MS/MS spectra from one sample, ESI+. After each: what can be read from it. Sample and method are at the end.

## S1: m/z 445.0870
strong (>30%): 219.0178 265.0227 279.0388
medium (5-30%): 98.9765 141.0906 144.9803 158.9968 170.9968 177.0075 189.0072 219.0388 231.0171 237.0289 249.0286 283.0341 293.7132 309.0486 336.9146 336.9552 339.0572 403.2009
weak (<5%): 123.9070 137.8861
Mass differences fit C6H10O5 to 283.0341, C6H12O6 to 265.0227. RT 1.9 min.

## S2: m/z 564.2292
strong (>30%): 97.0288 [C5H5O2+] 115.0392 [C5H7O3+] 133.0496 [C5H9O4+]
medium (5-30%): 61.0295 69.0343 [C4H5O+] 73.0293 [C3H5O2+] 76.1094 85.0291 [C4H5O2+] 86.0019 87.0448 [C4H7O2+] 96.1014 121.0656 [C8H9O+] 127.0400 [C6H7O3+] 145.0504 [C6H9O4+] 150.0764 [C5H12NO4+] 187.0614 211.0609 [C10H11O5+] 229.0706 [C10H13O6+] 241.0703 [C11H13O6+] 247.0826 [C10H15O7+] 336.8039 336.8375 378.9607 446.7895
Ion formula probably C24H38NO14+. RT 4.3 min.

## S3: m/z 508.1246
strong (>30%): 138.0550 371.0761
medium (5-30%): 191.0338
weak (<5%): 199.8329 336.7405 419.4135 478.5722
Tentative formulas, best first: C26H22NO10+ (score 0.46, explains 60%). RT 4.5 min.

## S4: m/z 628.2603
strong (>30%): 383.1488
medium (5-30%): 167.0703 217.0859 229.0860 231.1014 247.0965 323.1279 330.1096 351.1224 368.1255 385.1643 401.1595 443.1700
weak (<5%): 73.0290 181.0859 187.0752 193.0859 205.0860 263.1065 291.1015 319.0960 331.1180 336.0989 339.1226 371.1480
Ion formula probably C29H42NO14+. This scan alone may not settle the call. Much of the strong signal is not assigned to this ion. RT 4.8 min.

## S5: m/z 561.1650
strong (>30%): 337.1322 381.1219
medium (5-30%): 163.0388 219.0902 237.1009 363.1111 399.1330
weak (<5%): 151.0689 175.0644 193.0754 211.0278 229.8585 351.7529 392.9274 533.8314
Tentative formulas, best first: C29H31NaO8P+ (score 0.22, explains 81%). RT 5.1 min.

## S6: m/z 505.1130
strong (>30%): 119.0493 [C8H7O+] 123.0443 [C7H7O2+] 147.0441 [C9H7O2+] 165.0548 [C9H9O3+] 295.0601 [C17H11O5+] 323.0551 [C18H11O6+] 341.0656 [C18H13O7+]
medium (5-30%): 137.0241 [C7H5O3+] 249.0543 [C16H9O3+] 267.0656 [C16H11O4+] 277.0494 [C17H9O4+] 295.0910 297.0786 313.0708 [C17H13O6+] 336.7623 505.1140 [C27H21O10+ precursor]
weak (<5%): 91.0684 92.0959 140.9647 148.8083 150.0518 176.8835 187.0391 [C11H7O3+] 253.0499 [C15H9O4+] 279.0657 299.2617 326.3391 351.7645 438.7411
Ion C27H21O10+, likely [M+H]+ of C27H20O10; structure open. RT 5.1 min.

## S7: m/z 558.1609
strong (>30%): 283.0599 [C16H11O5+] 301.0706 [C16H13O6+]
medium (5-30%): 163.0392 [C9H7O3+] 181.0496 [C9H9O4+] 241.0498 [C14H9O4+] 242.0571 269.0446 [C15H9O5+]
weak (<5%): 139.0389 255.0654 257.0805
Ion C27H28NO12+, likely [M+NH4]+ of C27H24O12; structure open. RT 5.1 min.

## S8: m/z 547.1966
strong (>30%): 147.0441 [C9H7O2+] 383.1490 [C22H23O6+]
medium (5-30%): 167.0703 [C9H11O3+] 229.0862 [C14H13O3+] 231.1012 [C14H15O3+] 291.1018 [C19H15O3+] 319.0966 [C20H15O4+] 323.1282 [C20H19O4+] 351.1226 [C21H19O5+] 368.1255
weak (<5%): 107.0494 [C7H7O+] 119.0494 263.1055 336.0982 352.1321
Ion C31H31O9+, likely [M+H]+ of C31H30O9; structure open. RT 5.2 min.

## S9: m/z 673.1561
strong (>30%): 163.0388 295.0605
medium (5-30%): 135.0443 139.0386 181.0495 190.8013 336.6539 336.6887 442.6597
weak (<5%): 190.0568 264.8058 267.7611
Tentative formulas, best first: C35H29O14+ (score 0.58, explains 62%). If right, neutral C35H28O14, [M+H]+. Under C35H29O14+: peaks explained: 295.0605 C17H11O5+, 181.0495 C9H9O4+, 163.0388 C9H7O3+, 139.0386 C7H7O3+, 135.0443 C8H7O2+. RT 5.2 min.

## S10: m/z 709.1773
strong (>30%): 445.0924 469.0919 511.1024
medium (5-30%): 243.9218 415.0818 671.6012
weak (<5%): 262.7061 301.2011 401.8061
Tentative formulas, best first: C35H33O16+ (score 0.80, explains 77%). If right, neutral C35H32O16, [M+H]+. Under C35H33O16+: fragment formulas: 511.1024 C29H19O9+, 469.0919 C27H17O8+, 445.0924 C25H17O8+, 415.0818 C24H15O7+. RT 5.4 min.

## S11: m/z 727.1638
strong (>30%): 367.0793 [C18H16NaO7+] 399.0705 563.1160 727.1638 [C36H32NaO15+ precursor]
medium (5-30%): 55.0411 60.9522 84.1029 98.0886 185.0216 [C9H6NaO3+] 205.0484 325.9827 383.0762 [C20H15O8+] 437.7613 449.3045 545.1044 [C27H22NaO11+]
Ion C36H32NaO15+, likely [M+Na]+ of C36H32O15; structure open. Another ion of the same compound would help confirm this. RT 5.4 min.

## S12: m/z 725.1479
strong (>30%): 545.1047 [C27H22NaO11+] 561.1003 [C27H22NaO12+] 725.1473 [C36H30NaO15+ precursor]
medium (5-30%): 221.0417 [C9H10NaO5+] 319.0576 [C17H12NaO5+] 337.0691 [C17H14NaO6+] 362.0400 [C18H11NaO7+•] 363.0468 [C18H12NaO7+] 381.0580 [C18H14NaO8+] 517.1118 527.0948 [C27H20NaO10+]
weak (<5%): 138.8323 163.0391 205.0466 205.0984 256.1826 345.0388 367.3321 494.1806 543.0898 [C27H20NaO11+] 720.9026
Tentatively O=C(C=Cc1ccc(O)c2c1C(C(=O)OC(Cc1ccc(O)cc1)C(=O)O)C(c1ccc(O)c(O)c1)O2)OC(Cc1ccc(O)c(O)c1)C(=O)O or a related isomer (C36H30O15, [M+Na]+). RT 5.5 min.
Ranked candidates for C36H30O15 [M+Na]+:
  O=C(C=Cc1ccc(O)c2c1C(C(=O)OC(Cc1ccc(O)cc1)C(=O)O)C(c1ccc(O)c(O)c1)O2)OC(Cc1ccc(O)c(O)c1)C(=O)O (35%)
  O=C(C=Cc1ccc(O)c2c1C(C(=O)OC(Cc1ccc(O)c(O)c1)C(=O)O)C(c1ccc(O)c(O)c1)O2)OC(Cc1ccc(O)cc1)C(=O)O (in silico) (3%)
  none of these (62%)

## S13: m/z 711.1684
strong (>30%): 185.0209 [C9H6NaO3+] 205.0472 [C9H10NaO4+] 367.0789 [C18H16NaO7+]
medium (5-30%): 163.0390 [C9H7O3+] 711.1672 [C36H32NaO14+ precursor]
weak (<5%): 164.0422 203.0306 547.1219
Ion formula probably C36H32NaO14+. RT 5.5 min.

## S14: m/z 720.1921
strong (>30%): 165.0547 [C9H9O3+] 181.0495 [C9H9O4+] 295.0602 [C17H11O5+] 313.0708 [C17H13O6+] 323.0550 [C18H11O6+]
medium (5-30%): 119.0493 [C8H7O+] 123.0443 [C7H7O2+] 135.0443 [C8H7O2+] 139.0390 [C7H7O3+] 147.0439 [C9H7O2+] 297.0763 [C17H13O5+] 341.0658 [C18H13O7+] 505.1125 [C27H21O10+]
weak (<5%): 163.0393 [C9H7O3+] 203.0341 231.0287 253.0499 267.0646 277.0498 477.1176 521.1085 [C27H21O11+]
Tentatively O=C(C=Cc1ccc(O)c2c1C(C(=O)OC(Cc1ccc(O)cc1)C(=O)O)C(c1ccc(O)c(O)c1)O2)OC(Cc1ccc(O)c(O)c1)C(=O)O or a related isomer (C36H30O15, [M+NH4]+). RT 5.5 min.
Ranked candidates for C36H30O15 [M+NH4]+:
  O=C(C=Cc1ccc(O)c2c1C(C(=O)OC(Cc1ccc(O)cc1)C(=O)O)C(c1ccc(O)c(O)c1)O2)OC(Cc1ccc(O)c(O)c1)C(=O)O (32%)
  O=C(C=Cc1ccc(O)c2c1C(C(=O)OC(Cc1ccc(O)c(O)c1)C(=O)O)C(c1ccc(O)c(O)c1)O2)OC(Cc1ccc(O)cc1)C(=O)O (in silico) (7%)
  none of these (61%)

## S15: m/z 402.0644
strong (>30%): 194.0271 [C9H8NO2S+] 222.0221 [C10H8NO3S+] 402.0641 [C19H16NO7S+ precursor]
medium (5-30%): 163.0392 [C9H7O3+]
weak (<5%): 70.0606 75.8899 109.8427 109.9164 195.0887 237.9193 336.7418 336.7884
Ion C19H16NO7S+, likely [M+H]+ of C19H15NO7S; structure open. RT 5.5 min.

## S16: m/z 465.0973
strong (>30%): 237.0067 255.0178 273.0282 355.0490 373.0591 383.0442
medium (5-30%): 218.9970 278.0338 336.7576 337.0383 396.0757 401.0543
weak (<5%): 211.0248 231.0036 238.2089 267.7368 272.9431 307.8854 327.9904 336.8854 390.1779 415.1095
Tentative formulas, best first: C20H21N2O9S+ (score 0.12, explains 77%). RT 5.5 min.

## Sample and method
Organism or sample type: Zamioculcas zamiifolia
Mass spectrometer: Orbitrap Fusion
Sample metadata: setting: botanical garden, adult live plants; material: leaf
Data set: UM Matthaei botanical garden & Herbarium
